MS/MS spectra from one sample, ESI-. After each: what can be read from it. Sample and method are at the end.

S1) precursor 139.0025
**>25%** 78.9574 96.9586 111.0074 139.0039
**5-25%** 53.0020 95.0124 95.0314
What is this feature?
Tentative composition C6H3O4-. The spectrum may be mixed. Observed at 1936 s. Collision energy 21.5.

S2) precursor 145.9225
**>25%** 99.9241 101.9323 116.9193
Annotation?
Reads as inorganic or metal-containing ion. Observed at 1941 s. Collision energy 21.5.

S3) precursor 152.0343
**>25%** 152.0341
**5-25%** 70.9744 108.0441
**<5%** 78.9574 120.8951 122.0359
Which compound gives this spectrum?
Precursor loses CO2 to 108.0441. Observed at 1953 s. Collision energy 21.5.

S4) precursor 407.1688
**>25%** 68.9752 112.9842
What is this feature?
Ion formula C19H26F3O6-; adduct and structure open. Another ion of the same compound would help confirm this. Observed at 1983 s. Collision energy 21.5.

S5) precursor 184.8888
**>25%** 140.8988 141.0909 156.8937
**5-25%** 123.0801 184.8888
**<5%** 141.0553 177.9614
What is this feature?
Precursor loses CO to 156.8937, CO2 to 140.8988. The spectrum may be mixed. Observed at 1983 s. Collision energy 21.5.

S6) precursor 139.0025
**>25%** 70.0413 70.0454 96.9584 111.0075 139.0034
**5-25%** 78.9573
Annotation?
Precursor loses CO to 111.0075. The spectrum may be mixed. Observed at 1995 s. Collision energy 21.5.

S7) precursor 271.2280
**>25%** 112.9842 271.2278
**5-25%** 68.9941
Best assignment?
Tentative composition C16H31O3-. A better scan would help confirm this. The spectrum may be mixed. Observed at 2014 s. Collision energy 21.5.

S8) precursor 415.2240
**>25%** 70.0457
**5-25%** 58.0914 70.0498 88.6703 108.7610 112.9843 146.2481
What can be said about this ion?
Tentative composition C23H31N2O5-. Some main peaks are unassigned, so the spectrum may be mixed. Observed at 2039 s. Collision energy 21.5.

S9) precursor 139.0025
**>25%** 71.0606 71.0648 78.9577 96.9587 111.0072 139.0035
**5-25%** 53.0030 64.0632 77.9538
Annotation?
Tentative composition C6H3O4-. The spectrum may be mixed. Observed at 2063 s. Collision energy 21.5.

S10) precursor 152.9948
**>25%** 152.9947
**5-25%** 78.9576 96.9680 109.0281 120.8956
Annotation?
Reads as inorganic or metal-containing ion. Observed at 2086 s. Collision energy 21.5.

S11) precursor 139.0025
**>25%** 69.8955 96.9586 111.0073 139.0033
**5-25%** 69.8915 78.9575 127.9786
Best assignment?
Reads as inorganic or metal-containing ion. Observed at 2105 s. Collision energy 21.5.

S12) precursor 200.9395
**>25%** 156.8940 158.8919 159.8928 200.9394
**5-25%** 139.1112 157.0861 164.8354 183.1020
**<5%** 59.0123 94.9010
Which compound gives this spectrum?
Reads as inorganic or metal-containing ion. The spectrum may be mixed. Observed at 2110 s. Collision energy 21.5.

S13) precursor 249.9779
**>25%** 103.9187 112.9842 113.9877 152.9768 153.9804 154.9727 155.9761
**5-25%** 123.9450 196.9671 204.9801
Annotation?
Reads as inorganic or metal-containing ion. The spectrum may be mixed. Observed at 2134 s. Collision energy 21.5.

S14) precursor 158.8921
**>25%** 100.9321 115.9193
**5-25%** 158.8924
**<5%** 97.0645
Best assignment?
Reads as inorganic or metal-containing ion. The spectrum may be mixed. Observed at 2143 s. Collision energy 21.5.

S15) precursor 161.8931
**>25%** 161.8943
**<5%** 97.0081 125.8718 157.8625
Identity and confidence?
Reads as inorganic or metal-containing ion. A better scan would help confirm this. The spectrum may be mixed. Observed at 2149 s. Collision energy 21.5.

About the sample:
Source: Solanum lycopersicum
Mass spectrometer: Thermo Q Exactive Plus Orbitrap
Study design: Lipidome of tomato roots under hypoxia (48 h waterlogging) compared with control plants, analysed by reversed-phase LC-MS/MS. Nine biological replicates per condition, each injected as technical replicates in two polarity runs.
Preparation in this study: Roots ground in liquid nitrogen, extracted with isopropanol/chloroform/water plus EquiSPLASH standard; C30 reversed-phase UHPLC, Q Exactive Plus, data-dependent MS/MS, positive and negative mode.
Material: roots
Extract: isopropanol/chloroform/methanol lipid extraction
Method: C30 reversed phase, negative mode
Strain: Moneymaker
Treatment: control (no waterlogging)
Study: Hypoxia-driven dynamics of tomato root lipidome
